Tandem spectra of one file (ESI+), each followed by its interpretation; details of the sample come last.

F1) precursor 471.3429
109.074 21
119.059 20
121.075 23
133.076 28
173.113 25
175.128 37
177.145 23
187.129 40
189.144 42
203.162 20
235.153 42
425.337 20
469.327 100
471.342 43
Neutral losses: CH2O2 to 425.337. Retention time: 317 s.

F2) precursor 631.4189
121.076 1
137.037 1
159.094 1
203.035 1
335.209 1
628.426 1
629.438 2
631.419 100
Ion formula probably C35H60NaO8+. This scan alone may not settle the call. Retention time: 368 s.

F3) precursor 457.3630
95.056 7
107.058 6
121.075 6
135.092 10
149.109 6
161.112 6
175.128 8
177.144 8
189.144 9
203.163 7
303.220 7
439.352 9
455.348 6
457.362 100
Neutral losses: H2O to 439.352. By mass alone: 135.092 C8H11N2+. Retention time: 316 s.

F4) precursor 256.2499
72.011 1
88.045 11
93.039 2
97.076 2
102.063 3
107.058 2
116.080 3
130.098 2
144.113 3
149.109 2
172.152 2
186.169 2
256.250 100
By mass alone: 97.076 C5H9N2+. Retention time: 355 s.

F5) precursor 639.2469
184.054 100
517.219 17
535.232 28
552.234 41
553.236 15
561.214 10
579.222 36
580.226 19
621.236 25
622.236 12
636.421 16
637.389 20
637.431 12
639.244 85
Ion C35H35N4O8+, likely [M+H]+ of C35H34N4O8; structure open. Retention time: 335 s.

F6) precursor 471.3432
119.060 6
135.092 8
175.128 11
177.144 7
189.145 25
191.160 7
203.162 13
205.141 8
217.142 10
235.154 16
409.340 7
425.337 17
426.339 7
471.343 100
Neutral losses: CH2O2 to 425.337. By mass alone: 119.060 C7H7N2+. Retention time: 310 s.

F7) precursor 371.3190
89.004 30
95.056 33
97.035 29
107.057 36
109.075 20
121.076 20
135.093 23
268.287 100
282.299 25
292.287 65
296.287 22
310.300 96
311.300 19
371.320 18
Neutral losses: C2H5NO2 to 296.287. By mass alone: 121.076 C7H9N2+. Retention time: 314 s.

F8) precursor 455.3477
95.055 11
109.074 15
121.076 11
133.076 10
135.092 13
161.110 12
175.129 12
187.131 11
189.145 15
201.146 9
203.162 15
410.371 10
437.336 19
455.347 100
Neutral losses: H2O to 437.336. By mass alone: 121.076 C7H9N2+. Retention time: 330 s.

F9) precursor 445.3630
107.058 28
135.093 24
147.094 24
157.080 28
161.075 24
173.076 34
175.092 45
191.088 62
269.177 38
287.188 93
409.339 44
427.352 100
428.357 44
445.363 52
Neutral losses: H2O to 427.352. Retention time: 328 s.

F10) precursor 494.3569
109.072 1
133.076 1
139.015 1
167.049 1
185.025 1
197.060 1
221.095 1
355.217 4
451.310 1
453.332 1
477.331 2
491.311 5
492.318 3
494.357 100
No annotation. Retention time: 378 s.

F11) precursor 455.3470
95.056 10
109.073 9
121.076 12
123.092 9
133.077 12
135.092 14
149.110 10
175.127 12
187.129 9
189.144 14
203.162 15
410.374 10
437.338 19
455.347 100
By mass alone: 123.092 C7H11N2+, 121.076 C7H9N2+. Retention time: 329 s.

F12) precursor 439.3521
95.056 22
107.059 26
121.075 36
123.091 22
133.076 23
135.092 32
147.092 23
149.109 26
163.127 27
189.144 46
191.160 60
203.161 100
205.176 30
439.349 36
Unknown. Retention time: 358 s.

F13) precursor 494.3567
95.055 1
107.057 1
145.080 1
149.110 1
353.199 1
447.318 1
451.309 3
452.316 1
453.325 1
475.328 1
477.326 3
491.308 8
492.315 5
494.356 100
Not annotated. Retention time: 376 s.

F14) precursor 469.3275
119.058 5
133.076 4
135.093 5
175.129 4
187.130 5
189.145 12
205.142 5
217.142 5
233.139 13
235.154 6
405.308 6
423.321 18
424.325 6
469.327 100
Neutral losses: CH2O2 to 423.321. Retention time: 322 s.

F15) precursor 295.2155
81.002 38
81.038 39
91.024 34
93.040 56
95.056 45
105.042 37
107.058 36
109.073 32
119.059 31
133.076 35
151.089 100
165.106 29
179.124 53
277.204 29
Neutral losses: H2O to 277.204. Retention time: 311 s.

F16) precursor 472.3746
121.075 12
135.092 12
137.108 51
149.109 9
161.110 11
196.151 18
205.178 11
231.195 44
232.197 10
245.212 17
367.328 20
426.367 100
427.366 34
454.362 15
Neutral losses: H2O to 454.362, CH2O2 to 426.367. By mass alone: 135.092 C8H11N2+. Retention time: 378 s.

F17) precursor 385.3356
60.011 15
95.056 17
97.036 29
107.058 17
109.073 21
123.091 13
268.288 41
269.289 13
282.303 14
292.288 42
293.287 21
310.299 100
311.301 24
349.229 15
By mass alone: 123.091 C7H11N2+. Retention time: 322 s.

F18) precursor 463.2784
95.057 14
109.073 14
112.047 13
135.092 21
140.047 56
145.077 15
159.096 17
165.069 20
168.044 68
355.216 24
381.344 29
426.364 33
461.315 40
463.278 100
By mass alone: 135.092 C8H11N2+. Retention time: 379 s.

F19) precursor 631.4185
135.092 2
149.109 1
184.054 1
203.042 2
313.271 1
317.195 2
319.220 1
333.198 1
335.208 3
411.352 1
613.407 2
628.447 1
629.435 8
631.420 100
Ion formula probably C35H60NaO8+. This scan alone may not settle the call. Retention time: 372 s.

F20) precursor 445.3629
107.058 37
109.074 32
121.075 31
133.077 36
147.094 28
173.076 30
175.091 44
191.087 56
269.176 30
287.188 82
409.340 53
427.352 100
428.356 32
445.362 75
Neutral losses: H2O to 427.352, 2 H2O to 409.340. Retention time: 330 s.

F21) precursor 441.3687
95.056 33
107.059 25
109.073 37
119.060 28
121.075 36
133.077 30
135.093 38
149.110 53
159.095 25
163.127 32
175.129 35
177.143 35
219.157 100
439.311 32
Unassigned. Retention time: 378 s.

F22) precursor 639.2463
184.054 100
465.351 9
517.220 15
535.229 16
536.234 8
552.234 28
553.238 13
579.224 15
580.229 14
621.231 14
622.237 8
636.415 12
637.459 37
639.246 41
Ion C35H35N4O8+, likely [M+H]+ of C35H34N4O8; structure open. Retention time: 337 s.

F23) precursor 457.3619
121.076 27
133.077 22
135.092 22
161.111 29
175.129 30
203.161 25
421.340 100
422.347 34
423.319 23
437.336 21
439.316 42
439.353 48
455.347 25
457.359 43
Neutral losses: 2 H2O to 421.340. By mass alone: 121.076 C7H9N2+. Retention time: 366 s.

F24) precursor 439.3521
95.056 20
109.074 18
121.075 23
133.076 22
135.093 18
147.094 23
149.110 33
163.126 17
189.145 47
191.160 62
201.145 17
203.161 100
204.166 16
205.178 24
Not annotated. Retention time: 354 s.

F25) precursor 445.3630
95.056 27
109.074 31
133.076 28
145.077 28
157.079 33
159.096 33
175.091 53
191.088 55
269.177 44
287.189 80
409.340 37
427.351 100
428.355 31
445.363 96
Neutral losses: H2O to 427.351, 2 H2O to 409.340. Retention time: 331 s.

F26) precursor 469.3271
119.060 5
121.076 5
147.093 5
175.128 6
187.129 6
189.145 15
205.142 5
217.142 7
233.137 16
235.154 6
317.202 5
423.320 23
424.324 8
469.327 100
Neutral losses: CH2O2 to 423.320. By mass alone: 121.076 C7H9N2+. Retention time: 320 s.

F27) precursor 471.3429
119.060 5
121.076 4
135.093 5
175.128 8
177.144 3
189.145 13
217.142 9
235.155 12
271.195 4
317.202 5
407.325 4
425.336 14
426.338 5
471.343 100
Neutral losses: CH2O2 to 425.336, CH2O2 + H2O to 407.325. Retention time: 307 s.

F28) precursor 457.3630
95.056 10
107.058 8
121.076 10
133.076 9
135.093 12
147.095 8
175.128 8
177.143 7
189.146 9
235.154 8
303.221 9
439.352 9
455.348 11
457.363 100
Neutral losses: H2O to 439.352. By mass alone: 121.076 C7H9N2+. Retention time: 317 s.

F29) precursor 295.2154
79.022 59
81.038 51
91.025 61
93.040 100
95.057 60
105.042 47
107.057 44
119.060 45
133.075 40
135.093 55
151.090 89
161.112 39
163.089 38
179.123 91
By mass alone: 119.060 C7H7N2+. Retention time: 309 s.

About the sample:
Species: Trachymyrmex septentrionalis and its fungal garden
Instrument: impact HD
Latitude and longitude as deposited: 39.87 N, 74.53 W
Material: fungus garden
Extract: dichloromethane:methanol 2:1
Project: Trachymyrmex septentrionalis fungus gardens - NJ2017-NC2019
